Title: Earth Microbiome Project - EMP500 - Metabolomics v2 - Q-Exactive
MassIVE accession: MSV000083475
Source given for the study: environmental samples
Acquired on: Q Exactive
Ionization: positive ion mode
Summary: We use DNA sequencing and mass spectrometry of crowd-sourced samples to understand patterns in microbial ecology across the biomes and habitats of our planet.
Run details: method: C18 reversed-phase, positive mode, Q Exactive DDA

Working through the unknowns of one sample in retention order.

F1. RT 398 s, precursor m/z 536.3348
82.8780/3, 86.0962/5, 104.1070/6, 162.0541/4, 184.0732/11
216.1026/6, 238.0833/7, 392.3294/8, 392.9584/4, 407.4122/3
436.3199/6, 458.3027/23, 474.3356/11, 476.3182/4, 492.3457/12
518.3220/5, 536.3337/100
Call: Precursor loses CO2 to 492.3457. Small ions: 104.1070 C5H14NO+, 86.0962 C5H12N+. Commonly read as 104.1070 (choline), though other structures fit.

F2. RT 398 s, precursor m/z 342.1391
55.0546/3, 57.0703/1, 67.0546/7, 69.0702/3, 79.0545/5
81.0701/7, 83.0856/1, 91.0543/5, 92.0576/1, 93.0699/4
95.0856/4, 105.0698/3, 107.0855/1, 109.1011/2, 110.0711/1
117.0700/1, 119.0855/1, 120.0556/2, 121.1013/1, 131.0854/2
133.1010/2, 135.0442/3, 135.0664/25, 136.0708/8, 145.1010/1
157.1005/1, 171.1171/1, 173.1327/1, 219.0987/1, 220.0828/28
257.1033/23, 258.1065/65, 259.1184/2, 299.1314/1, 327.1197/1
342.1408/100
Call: Ion formula probably C16H17N6O3+. What was isolated is the M+1 isotope of that ion.

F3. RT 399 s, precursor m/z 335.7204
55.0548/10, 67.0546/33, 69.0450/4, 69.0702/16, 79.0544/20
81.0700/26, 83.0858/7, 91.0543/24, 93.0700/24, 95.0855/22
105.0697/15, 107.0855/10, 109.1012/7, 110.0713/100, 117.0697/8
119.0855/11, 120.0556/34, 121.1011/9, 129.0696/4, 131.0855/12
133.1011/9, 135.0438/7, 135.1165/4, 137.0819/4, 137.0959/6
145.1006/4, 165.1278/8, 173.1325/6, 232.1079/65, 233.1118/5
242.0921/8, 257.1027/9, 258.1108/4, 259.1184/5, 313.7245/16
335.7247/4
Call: Small ions: 133.1011 C10H13+, 131.0855 C10H11+, 121.1011 C9H13+, 120.0556 C6H6N3+, 119.0855 C9H11+, 117.0697 C9H9+, 110.0713 C5H8N3+, 109.1012 C8H13+, 107.0855 C8H11+, 105.0697 C8H9+, 95.0855 C7H11+, 93.0700 C7H9+, 91.0543 C7H7+, 83.0858 C6H11+, 81.0700 C6H9+, 79.0544 C6H7+, 69.0702 C5H9+, 67.0546 C5H7+. Commonly read as 110.0713 (histidine immonium), 91.0543 (benzyl or tropylium), though other structures fit.

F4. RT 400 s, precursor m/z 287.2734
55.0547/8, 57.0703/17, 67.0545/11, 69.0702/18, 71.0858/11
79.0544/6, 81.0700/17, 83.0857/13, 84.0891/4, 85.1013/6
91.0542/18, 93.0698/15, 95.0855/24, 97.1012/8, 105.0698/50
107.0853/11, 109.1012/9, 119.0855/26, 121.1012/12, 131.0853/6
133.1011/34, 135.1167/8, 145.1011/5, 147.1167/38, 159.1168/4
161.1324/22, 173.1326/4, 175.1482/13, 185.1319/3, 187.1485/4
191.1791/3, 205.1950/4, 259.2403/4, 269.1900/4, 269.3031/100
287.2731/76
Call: Composition C21H35+; not identified further.
Peak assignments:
  55.0547: C4H7+
  57.0703: C4H9+
  67.0545: C5H7+
  69.0702: C5H9+
  71.0858: C5H11+
  79.0544: C6H7+
  81.0700: C6H9+
  83.0857: C6H11+
  85.1013: C6H13+
  91.0542: C7H7+
  93.0698: C7H9+
  95.0855: C7H11+
  97.1012: C7H13+
  105.0698: C8H9+
  107.0853: C8H11+
  109.1012: C8H13+
  119.0855: C9H11+
  121.1012: C9H13+
  131.0853: C10H11+
  133.1011: C10H13+
  135.1167: C10H15+
  145.1011: C11H13+
  147.1167: C11H15+
  161.1324: C12H17+
  173.1326: C13H17+
  175.1482: C13H19+
  187.1485: C14H19+
  205.1950: C15H25+ (C6H10 lost)
  287.2731: C21H35+ precursor

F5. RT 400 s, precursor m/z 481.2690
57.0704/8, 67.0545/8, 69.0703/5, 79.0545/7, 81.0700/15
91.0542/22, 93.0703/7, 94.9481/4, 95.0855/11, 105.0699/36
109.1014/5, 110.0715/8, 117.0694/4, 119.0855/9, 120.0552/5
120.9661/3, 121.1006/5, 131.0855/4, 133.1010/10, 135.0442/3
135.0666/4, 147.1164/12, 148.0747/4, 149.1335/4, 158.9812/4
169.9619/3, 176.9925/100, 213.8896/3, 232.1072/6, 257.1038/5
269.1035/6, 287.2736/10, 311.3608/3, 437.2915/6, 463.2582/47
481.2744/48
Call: Precursor loses H2O to 463.2582. Small ions: 147.1164 C11H15+, 133.1010 C10H13+, 120.0552 C6H6N3+, 119.0855 C9H11+, 110.0715 C5H8N3+, 105.0699 C8H9+, 95.0855 C7H11+, 93.0703 C7H9+, 91.0542 C7H7+, 81.0700 C6H9+, 79.0545 C6H7+, 67.0545 C5H7+. Commonly read as 91.0542 (benzyl or tropylium), though other structures fit.

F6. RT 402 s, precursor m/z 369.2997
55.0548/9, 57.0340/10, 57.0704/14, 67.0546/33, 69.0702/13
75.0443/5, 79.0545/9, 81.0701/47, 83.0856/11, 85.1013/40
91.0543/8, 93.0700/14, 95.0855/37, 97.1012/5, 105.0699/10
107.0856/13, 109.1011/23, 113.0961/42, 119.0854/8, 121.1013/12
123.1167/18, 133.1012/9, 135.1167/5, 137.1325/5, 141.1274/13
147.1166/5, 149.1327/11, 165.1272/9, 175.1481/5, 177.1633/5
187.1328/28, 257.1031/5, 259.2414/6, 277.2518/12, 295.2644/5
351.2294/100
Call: Ion formula probably C22H41O4+.
Peak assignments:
  55.0548: C4H7+
  57.0340: C3H5O+
  57.0704: C4H9+
  67.0546: C5H7+
  69.0702: C5H9+
  75.0443: C3H7O2+
  79.0545: C6H7+
  81.0701: C6H9+
  83.0856: C6H11+
  85.1013: C6H13+
  91.0543: C7H7+
  93.0700: C7H9+
  95.0855: C7H11+
  97.1012: C7H13+
  105.0699: C8H9+
  107.0856: C8H11+
  109.1011: C8H13+
  113.0961: C7H13O+
  119.0854: C9H11+
  121.1013: C9H13+
  123.1167: C9H15+
  133.1012: C10H13+
  135.1167: C10H15+
  137.1325: C10H17+
  141.1274: C9H17O+
  147.1166: C11H15+
  149.1327: C11H17+
  165.1272: C11H17O+
  175.1481: C13H19+
  177.1633: C13H21+
  187.1328: C10H19O3+
  259.2414: C19H31+
  277.2518: C19H33O+ (C3H8O3 lost)

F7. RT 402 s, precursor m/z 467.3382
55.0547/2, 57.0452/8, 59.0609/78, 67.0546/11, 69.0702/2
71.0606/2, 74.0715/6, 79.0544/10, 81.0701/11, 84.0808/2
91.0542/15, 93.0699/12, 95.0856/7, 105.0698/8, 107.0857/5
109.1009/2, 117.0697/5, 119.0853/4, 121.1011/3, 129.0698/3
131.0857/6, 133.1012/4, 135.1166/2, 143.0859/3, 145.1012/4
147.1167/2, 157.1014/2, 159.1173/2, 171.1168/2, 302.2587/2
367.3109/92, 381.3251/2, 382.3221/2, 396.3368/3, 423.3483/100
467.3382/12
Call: Precursor loses CO2 to 423.3483. Small ions: 131.0857 C10H11+, 117.0697 C9H9+, 107.0857 C8H11+, 105.0698 C8H9+, 95.0856 C7H11+, 93.0699 C7H9+, 91.0542 C7H7+, 81.0701 C6H9+, 79.0544 C6H7+, 74.0715 C2H8N3+, 67.0546 C5H7+. Commonly read as 91.0542 (benzyl or tropylium), though other structures fit.

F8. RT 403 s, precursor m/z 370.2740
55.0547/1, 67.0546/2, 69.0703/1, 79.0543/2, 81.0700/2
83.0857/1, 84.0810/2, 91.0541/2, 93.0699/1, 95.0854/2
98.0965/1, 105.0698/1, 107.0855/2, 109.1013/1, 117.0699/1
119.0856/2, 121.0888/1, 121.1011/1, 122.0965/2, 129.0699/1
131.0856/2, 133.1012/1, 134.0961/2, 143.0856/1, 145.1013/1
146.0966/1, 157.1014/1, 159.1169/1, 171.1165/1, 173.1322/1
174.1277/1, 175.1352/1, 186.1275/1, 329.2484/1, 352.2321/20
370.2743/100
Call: Composition C24H36NO2+; not identified further. This ion alone may not settle the call.

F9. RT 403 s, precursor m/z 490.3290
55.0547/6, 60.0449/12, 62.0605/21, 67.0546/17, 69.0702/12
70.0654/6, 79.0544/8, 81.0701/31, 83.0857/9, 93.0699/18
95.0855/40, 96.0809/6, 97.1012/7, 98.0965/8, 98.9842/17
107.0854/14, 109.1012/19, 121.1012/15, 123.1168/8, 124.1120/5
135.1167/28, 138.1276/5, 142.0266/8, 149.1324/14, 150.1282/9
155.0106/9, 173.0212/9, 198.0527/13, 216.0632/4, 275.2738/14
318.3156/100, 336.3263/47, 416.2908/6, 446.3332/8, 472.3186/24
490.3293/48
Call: Likely formula C25H48NO6P ([M+H]+, ion C25H49NO6P+). Likely class: Glycerophospholipids.
Peak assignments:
  55.0547: C4H7+
  60.0449: C2H6NO+
  62.0605: C2H8NO+
  67.0546: C5H7+
  69.0702: C5H9+
  70.0654: C4H8N+
  79.0544: C6H7+
  81.0701: C6H9+
  83.0857: C6H11+
  93.0699: C7H9+
  95.0855: C7H11+
  96.0809: C6H10N+
  97.1012: C7H13+
  98.0965: C6H12N+
  98.9842: H4O4P+
  107.0854: C8H11+
  109.1012: C8H13+
  121.1012: C9H13+
  123.1168: C9H15+
  124.1120: C8H14N+
  135.1167: C10H15+
  138.1276: C9H16N+
  142.0266: C2H9NO4P+
  149.1324: C11H17+
  150.1282: C10H16N+
  155.0106: C3H8O5P+
  173.0212: C3H10O6P+
  198.0527: C5H13NO5P+
  216.0632: C5H15NO6P+
  275.2738: C20H35+
  318.3156: C22H40N+
  336.3263: C22H42NO+
  472.3186: C25H47NO5P+ (H2O lost)
  490.3293: C25H49NO6P+ precursor
Candidates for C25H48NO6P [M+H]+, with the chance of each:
  CCCCCC=CCC=CCC=CCCCCCCCNCCOP(=O)(O)OCC(O)CO (in silico) 6%
  other 94%

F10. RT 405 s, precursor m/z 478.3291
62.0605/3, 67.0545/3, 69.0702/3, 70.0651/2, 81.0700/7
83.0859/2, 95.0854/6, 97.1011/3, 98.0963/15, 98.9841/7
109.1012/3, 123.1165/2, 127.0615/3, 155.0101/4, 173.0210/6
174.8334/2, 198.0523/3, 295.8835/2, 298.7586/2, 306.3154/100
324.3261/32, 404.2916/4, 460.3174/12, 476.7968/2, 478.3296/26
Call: Likely the lipid LPE O-19:2 (C24H48NO6P, [M+H]+).
Peak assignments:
  81.0700: C6H9+
  95.0854: C7H11+
  98.0963: C6H12N+
  98.9841: H4O4P+
  173.0210: C3H10O6P+
  306.3154: C21H40N+
  324.3261: C21H42NO+
  404.2916: C21H43NO4P+ (C3H6O2 lost)
  460.3174: C24H47NO5P+ (H2O lost)
  478.3296: C24H49NO6P+ precursor

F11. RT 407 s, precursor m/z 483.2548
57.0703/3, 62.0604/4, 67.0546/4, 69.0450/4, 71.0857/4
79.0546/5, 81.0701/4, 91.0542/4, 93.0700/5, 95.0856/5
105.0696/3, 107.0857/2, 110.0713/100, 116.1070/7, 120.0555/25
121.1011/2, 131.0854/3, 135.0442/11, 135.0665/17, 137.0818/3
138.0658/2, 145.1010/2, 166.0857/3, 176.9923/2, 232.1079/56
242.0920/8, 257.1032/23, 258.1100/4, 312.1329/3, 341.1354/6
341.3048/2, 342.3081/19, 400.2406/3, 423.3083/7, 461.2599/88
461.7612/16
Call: Small ions: 135.0665 C6H7N4+, 120.0555 C6H6N3+, 116.1070 C6H14NO+, 110.0713 C5H8N3+, 95.0856 C7H11+, 93.0700 C7H9+. Commonly read as 110.0713 (histidine immonium), though other structures fit.

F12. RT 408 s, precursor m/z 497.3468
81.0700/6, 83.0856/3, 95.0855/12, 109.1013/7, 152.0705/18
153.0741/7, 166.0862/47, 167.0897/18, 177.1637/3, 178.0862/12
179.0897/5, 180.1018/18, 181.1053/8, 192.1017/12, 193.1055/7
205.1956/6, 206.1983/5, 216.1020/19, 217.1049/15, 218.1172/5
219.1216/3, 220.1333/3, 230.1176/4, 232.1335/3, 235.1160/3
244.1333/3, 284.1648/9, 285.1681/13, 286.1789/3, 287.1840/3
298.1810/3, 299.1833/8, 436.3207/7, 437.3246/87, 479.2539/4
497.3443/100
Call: Composition C31H46NO4+; not identified further. What was isolated is the M+1 isotope of that ion.

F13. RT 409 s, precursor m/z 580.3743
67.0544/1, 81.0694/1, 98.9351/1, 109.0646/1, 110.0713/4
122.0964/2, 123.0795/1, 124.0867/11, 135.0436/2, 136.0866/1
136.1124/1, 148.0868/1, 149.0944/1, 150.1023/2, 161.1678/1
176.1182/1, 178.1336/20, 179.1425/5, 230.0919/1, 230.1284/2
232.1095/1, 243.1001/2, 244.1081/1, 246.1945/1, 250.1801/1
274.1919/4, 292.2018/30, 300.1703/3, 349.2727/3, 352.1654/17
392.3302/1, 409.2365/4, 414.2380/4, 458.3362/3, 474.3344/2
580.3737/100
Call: Formula candidates: C34H50N3O5+, score 0.38. Small ions: 150.1023 C8H12N3+, 124.0867 C6H10N3+, 122.0964 C8H12N+, 110.0713 C5H8N3+.

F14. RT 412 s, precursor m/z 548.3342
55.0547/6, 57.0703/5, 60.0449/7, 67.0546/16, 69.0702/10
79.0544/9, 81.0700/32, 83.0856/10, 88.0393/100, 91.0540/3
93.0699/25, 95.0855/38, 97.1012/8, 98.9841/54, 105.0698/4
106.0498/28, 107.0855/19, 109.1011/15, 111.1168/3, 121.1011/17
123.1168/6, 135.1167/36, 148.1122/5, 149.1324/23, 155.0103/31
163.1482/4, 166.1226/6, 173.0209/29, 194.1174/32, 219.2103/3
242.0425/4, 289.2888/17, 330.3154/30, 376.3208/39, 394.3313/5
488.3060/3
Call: Formula candidates: C27H51NO8P+, score 0.59. If right, neutral C27H50NO8P, [M+H]+. Assuming C27H51NO8P+: assigned ions: 394.3313 C24H44NO3+, 376.3208 C24H42NO2+, 330.3154 C23H40N+, 289.2888 C21H37+, 242.0425 C6H13NO7P+, 194.1174 C11H16NO2+, 173.0209 C3H10O6P+, 166.1226 C10H16NO+, 155.0103 C3H8O5P+, 149.1324 C11H17+, 148.1122 C10H14N+, 135.1167 C10H15+, 123.1168 C9H15+, 121.1011 C9H13+, 109.1011 C8H13+, 107.0855 C8H11+, 106.0498 C3H8NO3+, 105.0698 C8H9+, 98.9841 H4O4P+, 97.1012 C7H13+, 95.0855 C7H11+, 93.0699 C7H9+, 88.0393 C3H6NO2+, 83.0856 C6H11+, 81.0700 C6H9+, 79.0544 C6H7+, 69.0702 C5H9+, 67.0546 C5H7+, 60.0449 C2H6NO+, 57.0703 C4H9+, 55.0547 C4H7+.

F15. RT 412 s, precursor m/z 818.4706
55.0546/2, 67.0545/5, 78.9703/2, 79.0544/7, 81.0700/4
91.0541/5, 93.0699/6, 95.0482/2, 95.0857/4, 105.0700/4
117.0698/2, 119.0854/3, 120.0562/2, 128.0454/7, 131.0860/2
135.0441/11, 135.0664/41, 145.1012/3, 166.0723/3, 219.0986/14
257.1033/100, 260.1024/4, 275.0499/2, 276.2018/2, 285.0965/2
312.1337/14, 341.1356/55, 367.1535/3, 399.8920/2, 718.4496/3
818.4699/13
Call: Small ions: 135.0664 C6H7N4+, 93.0699 C7H9+, 91.0541 C7H7+, 79.0544 C6H7+, 67.0545 C5H7+.

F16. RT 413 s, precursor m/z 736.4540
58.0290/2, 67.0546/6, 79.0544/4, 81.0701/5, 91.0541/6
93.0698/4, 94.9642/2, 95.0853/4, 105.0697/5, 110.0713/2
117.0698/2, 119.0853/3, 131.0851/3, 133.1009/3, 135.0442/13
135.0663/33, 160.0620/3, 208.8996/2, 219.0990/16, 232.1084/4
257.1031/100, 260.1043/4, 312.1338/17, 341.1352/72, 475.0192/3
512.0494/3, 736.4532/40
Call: Small ions: 135.0663 C6H7N4+, 105.0697 C8H9+, 91.0541 C7H7+, 67.0546 C5H7+.
